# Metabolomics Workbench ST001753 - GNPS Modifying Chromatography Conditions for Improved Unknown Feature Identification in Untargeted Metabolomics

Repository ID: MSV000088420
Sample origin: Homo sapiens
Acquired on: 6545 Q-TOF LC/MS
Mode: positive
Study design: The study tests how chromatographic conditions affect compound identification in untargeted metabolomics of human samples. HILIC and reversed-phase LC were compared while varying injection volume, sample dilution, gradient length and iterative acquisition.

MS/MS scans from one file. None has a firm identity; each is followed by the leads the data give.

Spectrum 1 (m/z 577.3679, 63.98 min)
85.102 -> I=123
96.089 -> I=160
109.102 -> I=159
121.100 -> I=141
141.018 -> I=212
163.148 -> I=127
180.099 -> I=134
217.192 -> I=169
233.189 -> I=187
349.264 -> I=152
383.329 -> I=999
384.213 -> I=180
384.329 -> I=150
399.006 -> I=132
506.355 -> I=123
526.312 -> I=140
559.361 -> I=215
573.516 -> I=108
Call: By mass alone: 163.148 C12H19+, 109.102 C8H13+, 85.102 C6H13+.

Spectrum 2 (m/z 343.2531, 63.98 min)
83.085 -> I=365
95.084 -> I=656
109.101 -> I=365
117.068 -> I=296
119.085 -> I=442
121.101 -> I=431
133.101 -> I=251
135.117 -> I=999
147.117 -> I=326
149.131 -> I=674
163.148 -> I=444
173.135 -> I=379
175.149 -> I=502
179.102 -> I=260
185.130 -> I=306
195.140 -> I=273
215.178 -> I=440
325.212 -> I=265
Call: By mass alone: 135.117 C10H15+, 133.101 C10H13+, 121.101 C9H13+, 119.085 C9H11+, 109.101 C8H13+, 83.085 C6H11+.

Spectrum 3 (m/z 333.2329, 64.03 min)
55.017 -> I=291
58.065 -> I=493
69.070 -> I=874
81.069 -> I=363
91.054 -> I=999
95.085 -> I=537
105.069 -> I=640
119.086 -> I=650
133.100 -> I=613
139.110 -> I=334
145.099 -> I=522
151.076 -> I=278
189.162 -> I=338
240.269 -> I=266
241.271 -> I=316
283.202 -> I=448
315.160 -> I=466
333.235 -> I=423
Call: Candidate ion formulas, none certain: C23H29N2+, score 0.09. By mass alone: 119.086 C9H11+, 105.069 C8H9+, 95.085 C7H11+, 91.054 C7H7+, 81.069 C6H9+, 69.070 C5H9+, 58.065 C3H8N+, 55.017 C3H3O+. Possible markers: 91.054 (benzyl or tropylium).

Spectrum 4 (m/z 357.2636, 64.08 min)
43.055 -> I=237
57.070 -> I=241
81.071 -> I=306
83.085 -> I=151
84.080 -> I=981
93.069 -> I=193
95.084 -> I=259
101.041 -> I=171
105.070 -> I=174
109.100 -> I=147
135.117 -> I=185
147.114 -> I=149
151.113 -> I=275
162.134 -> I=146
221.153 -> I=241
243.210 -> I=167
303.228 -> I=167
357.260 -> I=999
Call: By mass alone: 135.117 C10H15+, 109.100 C8H13+, 105.070 C8H9+, 84.080 C5H10N+, 83.085 C6H11+, 57.070 C4H9+, 43.055 C3H7+. Possible markers: 84.080 (lysine or pipecolate immonium).

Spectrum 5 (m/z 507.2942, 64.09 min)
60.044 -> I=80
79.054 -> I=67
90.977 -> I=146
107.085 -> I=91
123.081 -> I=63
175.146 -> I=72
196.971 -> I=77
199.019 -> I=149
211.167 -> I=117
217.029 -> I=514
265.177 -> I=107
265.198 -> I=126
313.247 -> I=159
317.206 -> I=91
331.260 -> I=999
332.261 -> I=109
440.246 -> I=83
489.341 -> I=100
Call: By mass alone: 123.081 C8H11O+, 107.085 C8H11+, 79.054 C6H7+, 60.044 C2H6NO+.

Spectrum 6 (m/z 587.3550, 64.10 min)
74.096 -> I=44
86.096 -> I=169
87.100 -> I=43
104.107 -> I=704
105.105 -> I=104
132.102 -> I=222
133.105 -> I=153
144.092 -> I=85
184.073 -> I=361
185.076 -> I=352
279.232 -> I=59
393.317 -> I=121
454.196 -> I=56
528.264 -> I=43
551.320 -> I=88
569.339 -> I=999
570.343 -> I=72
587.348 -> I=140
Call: By mass alone: 132.102 C6H14NO2+, 104.107 C5H14NO+, 86.096 C5H12N+. Possible markers: 104.107 (choline).

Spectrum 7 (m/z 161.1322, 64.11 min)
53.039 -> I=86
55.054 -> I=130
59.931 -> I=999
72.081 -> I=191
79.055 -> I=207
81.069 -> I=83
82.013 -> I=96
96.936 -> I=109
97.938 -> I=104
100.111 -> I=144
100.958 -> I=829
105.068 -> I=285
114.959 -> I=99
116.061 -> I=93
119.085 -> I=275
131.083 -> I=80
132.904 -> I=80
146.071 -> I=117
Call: Ion formula probably C12H17+. This spectrum alone may not be enough to confirm it. Some main peaks are unassigned, so the spectrum may be mixed.

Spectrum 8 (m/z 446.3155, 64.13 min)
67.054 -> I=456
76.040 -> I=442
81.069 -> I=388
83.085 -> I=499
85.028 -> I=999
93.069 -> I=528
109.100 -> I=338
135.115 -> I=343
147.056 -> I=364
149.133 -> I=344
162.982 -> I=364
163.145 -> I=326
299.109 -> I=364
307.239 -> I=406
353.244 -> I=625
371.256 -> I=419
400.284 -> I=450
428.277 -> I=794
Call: By mass alone: 149.133 C11H17+, 109.100 C8H13+, 93.069 C7H9+, 85.028 C4H5O2+, 83.085 C6H11+, 81.069 C6H9+, 76.040 C2H6NO2+, 67.054 C5H7+.
